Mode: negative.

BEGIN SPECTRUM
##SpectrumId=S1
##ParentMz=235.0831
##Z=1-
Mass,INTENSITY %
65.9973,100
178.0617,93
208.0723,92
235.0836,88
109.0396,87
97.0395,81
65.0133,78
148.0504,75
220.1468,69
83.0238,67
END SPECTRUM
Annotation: Best ion formula, uncertain: C10H11N4O3-. A better scan would help confirm this. RT = 1467 s CE 35.

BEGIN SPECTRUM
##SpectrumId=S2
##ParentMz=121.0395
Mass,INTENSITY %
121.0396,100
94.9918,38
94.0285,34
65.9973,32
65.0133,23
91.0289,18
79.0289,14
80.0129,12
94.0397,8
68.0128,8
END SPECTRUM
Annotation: Losses from the precursor: HCN to 94.0285, CH2O to 91.0289, C2H2O to 79.0289. No confident formula. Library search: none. RT = 1467 s CE 35.

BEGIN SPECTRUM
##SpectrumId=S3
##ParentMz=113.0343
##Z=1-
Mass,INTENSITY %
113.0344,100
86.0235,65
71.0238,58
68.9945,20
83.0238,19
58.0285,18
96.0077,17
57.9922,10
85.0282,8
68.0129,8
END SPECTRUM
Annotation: Losses from the precursor: NH3 to 96.0077, HCN to 86.0235, CH2O to 83.0238, C2H2O to 71.0238. No confident formula. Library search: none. RT = 1469 s CE 35.

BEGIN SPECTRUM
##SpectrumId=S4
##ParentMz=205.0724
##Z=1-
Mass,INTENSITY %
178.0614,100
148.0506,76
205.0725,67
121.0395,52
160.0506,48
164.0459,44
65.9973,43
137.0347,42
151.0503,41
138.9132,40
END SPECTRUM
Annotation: Best ion formula, uncertain: C9H9N4O2-. May be an in-source fragment. RT = 1470 s CE 35.

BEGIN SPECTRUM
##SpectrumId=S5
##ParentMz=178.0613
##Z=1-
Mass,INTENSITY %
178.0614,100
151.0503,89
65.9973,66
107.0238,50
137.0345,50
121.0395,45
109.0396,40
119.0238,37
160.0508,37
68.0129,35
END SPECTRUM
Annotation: Best ion formula, uncertain: C8H8N3O2-. The call may need more than this one scan. RT = 1470 s CE 35.

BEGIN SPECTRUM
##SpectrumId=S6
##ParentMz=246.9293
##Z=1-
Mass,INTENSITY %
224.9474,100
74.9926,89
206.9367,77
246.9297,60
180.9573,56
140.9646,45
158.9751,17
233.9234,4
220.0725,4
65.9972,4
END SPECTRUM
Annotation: Likely inorganic or metal-containing ion. Estimated probability 0.80. RT = 1470 s CE 35.

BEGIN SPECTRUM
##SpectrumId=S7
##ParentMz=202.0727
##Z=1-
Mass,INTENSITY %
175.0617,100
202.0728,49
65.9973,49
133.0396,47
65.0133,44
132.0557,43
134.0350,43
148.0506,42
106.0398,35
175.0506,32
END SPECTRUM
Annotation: Losses from the precursor: HCN to 175.0617. No confident formula. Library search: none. RT = 1473 s CE 35.

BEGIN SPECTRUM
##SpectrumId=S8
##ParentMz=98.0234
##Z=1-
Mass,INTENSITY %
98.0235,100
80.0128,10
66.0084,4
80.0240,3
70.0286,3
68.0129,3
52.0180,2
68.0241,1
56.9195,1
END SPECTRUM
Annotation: Losses from the precursor: H2O to 80.0128, CO to 70.0286, CH2O to 68.0129, CH2O2 to 52.0180. No confident formula. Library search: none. RT = 1473 s CE 35.

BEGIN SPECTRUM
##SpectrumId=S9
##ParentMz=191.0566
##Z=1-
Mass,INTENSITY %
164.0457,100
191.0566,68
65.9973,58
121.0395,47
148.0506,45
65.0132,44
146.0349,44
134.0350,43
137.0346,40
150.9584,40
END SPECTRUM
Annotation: Best ion formula, uncertain: C8H7N4O2-. Another ion of the same compound would help confirm this. RT = 1474 s CE 35.

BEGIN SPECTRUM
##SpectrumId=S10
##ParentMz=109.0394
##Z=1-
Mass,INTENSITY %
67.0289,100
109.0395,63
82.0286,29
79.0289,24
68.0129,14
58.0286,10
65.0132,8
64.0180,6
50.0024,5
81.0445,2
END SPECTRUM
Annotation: Losses from the precursor: HCN to 82.0286, CH2O to 79.0289, C2H2O to 67.0289. No confident formula. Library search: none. RT = 1475 s CE 35.

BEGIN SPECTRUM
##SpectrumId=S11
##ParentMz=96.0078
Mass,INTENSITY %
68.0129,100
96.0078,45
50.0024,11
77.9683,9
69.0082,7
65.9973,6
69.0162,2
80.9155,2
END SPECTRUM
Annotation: Losses from the precursor: CO to 68.0129, CH2O2 to 50.0024. No confident formula. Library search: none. RT = 1476 s CE 35.

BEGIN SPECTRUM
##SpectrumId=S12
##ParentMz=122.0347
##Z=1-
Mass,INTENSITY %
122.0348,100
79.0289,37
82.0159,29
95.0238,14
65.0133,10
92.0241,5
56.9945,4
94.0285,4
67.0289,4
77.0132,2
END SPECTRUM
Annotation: Losses from the precursor: HCN to 95.0238, CH2O to 92.0241, HNCO to 79.0289. No confident formula. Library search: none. RT = 1477 s CE 35.

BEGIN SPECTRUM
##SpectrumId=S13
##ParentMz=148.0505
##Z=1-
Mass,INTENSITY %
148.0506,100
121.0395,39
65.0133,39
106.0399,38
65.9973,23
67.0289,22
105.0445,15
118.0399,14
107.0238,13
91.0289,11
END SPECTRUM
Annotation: Losses from the precursor: HCN to 121.0395, CH2O to 118.0399, C2H2O to 106.0399, HNCO to 105.0445. No confident formula. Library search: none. RT = 1477 s CE 35.

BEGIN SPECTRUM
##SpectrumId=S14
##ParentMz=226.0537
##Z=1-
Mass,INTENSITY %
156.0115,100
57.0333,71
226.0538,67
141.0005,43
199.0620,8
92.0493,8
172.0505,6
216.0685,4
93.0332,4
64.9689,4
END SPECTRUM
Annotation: Best ion formula, uncertain: C10H12NO3S-. The call may need more than this one scan. RT = 1477 s CE 35.

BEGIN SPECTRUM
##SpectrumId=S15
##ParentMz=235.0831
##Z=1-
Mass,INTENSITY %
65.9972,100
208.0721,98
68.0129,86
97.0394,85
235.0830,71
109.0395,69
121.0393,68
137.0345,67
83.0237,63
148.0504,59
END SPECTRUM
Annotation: Best ion formula, uncertain: C10H11N4O3-. A better scan would help confirm this. RT = 1478 s CE 35.

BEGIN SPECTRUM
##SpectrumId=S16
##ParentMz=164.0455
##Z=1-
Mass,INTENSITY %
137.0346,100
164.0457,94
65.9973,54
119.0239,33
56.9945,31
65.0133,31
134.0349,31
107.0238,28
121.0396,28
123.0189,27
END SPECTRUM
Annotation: Losses from the precursor: HCN to 137.0346, CH2O to 134.0349, HNCO to 121.0396, CH3NO to 119.0239. No confident formula. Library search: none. RT = 1478 s CE 35.

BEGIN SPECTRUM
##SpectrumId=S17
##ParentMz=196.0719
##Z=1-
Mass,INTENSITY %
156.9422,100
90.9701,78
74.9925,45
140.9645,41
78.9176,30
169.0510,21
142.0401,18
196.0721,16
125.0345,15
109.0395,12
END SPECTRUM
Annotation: Best ion formula, uncertain: C8H10N3O3-. Another ion of the same compound would help confirm this. Some main peaks are unassigned, so the spectrum may be mixed. RT = 1478 s CE 35.

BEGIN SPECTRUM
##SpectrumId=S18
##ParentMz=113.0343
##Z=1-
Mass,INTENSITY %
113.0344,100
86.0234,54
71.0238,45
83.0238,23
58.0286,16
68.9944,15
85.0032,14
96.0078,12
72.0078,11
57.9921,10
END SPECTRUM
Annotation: Losses from the precursor: HCN to 86.0234, C2H4 to 85.0032, CH2O to 83.0238, C2H2O to 71.0238. No confident formula. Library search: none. RT = 1480 s CE 35.

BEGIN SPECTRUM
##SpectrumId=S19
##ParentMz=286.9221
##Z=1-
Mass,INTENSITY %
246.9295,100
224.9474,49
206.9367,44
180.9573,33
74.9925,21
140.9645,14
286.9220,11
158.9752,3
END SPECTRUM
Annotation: Likely inorganic or metal-containing ion. Estimated probability 0.80. RT = 1480 s CE 35.

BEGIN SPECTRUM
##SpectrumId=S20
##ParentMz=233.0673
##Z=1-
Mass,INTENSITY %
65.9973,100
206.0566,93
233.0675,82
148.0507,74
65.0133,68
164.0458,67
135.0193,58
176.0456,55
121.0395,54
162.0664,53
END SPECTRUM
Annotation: Losses from the precursor: HCN to 206.0566. No confident formula. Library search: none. RT = 1480 s CE 35.

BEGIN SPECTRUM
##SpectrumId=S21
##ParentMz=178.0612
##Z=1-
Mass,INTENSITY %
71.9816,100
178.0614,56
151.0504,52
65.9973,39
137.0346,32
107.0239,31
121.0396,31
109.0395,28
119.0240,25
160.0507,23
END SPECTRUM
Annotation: Best ion formula, uncertain: C8H8N3O2-. The call may need more than this one scan. RT = 1481 s CE 35.

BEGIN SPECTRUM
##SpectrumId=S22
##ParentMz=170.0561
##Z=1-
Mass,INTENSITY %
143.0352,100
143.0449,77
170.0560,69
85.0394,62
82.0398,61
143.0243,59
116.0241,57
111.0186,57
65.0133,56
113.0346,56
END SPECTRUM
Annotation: Losses from the precursor: HCN to 143.0449, 3 H2O to 116.0241. No confident formula. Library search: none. RT = 1481 s CE 35.

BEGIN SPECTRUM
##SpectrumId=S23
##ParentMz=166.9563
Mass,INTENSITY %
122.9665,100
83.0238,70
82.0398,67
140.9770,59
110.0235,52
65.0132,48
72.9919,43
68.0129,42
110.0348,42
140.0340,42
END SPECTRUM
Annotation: Likely inorganic or metal-containing ion. A better scan would help confirm this. Estimated probability 0.78. RT = 1481 s CE 35.

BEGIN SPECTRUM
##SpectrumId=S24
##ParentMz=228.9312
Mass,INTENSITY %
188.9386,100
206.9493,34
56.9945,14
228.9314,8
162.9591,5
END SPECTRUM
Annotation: Likely inorganic or metal-containing ion. Estimated probability 0.80. RT = 1482 s CE 35.

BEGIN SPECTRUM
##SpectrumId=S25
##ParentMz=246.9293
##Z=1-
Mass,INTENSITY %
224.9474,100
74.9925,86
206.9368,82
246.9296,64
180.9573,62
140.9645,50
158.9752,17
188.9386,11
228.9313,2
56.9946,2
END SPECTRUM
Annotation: Likely inorganic or metal-containing ion. Estimated probability 0.80. RT = 1482 s CE 35.

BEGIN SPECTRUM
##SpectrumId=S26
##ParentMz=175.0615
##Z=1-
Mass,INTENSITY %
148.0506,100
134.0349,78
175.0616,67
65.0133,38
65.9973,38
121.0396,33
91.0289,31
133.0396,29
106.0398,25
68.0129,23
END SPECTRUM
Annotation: Best ion formula, uncertain: C7H11O5-. Some main peaks are unassigned, so the spectrum may be mixed. RT = 1482 s CE 35.

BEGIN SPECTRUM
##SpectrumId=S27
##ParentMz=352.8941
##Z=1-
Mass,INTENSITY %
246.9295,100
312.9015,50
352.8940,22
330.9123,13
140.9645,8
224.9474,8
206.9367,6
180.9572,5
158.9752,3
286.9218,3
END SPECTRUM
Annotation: Likely inorganic or metal-containing ion. Estimated probability 0.80. RT = 1483 s CE 35.

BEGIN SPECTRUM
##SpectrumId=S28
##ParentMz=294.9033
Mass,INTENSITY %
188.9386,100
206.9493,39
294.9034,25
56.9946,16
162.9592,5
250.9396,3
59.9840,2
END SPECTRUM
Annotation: Likely inorganic or metal-containing ion. Estimated probability 0.80. RT = 1484 s CE 35.

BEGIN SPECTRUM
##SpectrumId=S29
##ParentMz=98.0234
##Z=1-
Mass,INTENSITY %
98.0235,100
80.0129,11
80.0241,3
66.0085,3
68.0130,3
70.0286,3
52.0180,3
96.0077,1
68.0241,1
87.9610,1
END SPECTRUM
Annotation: Losses from the precursor: H2O to 80.0129, CO to 70.0286, CH2O to 68.0130, CH2O2 to 52.0180. No confident formula. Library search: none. RT = 1484 s CE 35.

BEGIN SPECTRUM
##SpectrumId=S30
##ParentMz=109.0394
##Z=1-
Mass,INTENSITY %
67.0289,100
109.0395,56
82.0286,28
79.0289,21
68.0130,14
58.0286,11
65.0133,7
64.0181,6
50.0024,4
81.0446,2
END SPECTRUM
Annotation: Losses from the precursor: HCN to 82.0286, CH2O to 79.0289, C2H2O to 67.0289. No confident formula. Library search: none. RT = 1485 s CE 35.

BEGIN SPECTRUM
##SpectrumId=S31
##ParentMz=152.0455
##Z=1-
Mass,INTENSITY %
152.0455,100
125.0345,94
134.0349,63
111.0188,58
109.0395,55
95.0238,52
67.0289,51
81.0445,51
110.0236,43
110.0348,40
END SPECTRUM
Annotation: Best ion formula, uncertain: C6H6N3O2-. RT = 1485 s CE 35.

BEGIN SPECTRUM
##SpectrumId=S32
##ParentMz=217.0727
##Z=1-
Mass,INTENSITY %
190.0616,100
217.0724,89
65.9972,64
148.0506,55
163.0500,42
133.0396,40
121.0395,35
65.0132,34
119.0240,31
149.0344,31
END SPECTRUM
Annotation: Best ion formula, uncertain: C10H9N4O2-. May be an in-source fragment. RT = 1486 s CE 35.

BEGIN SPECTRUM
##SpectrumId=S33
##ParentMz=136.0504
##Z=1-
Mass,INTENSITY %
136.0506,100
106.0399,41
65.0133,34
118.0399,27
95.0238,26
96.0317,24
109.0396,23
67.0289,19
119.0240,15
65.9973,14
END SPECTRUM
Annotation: Losses from the precursor: NH3 to 119.0240, H2O to 118.0399, HCN to 109.0396, CH2O to 106.0399. No confident formula. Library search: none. RT = 1488 s CE 35.

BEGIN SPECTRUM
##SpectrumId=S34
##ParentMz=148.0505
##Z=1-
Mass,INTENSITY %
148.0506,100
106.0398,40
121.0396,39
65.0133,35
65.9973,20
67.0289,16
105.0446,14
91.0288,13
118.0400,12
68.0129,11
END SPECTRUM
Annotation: Losses from the precursor: HCN to 121.0396, CH2O to 118.0400, C2H2O to 106.0398, HNCO to 105.0446. No confident formula. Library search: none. RT = 1488 s CE 35.

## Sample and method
Acquired on: Q Exactive
This injection: method: HILIC negative mode DDA; treatment: unamended control (no labelled homarine); material: marine particulate matter on filter; time: 0 hours; latitude and longitude as deposited: 48.15 N, 123.01 W; setting: Puget Sound seawater, 8 m depth, summer
Data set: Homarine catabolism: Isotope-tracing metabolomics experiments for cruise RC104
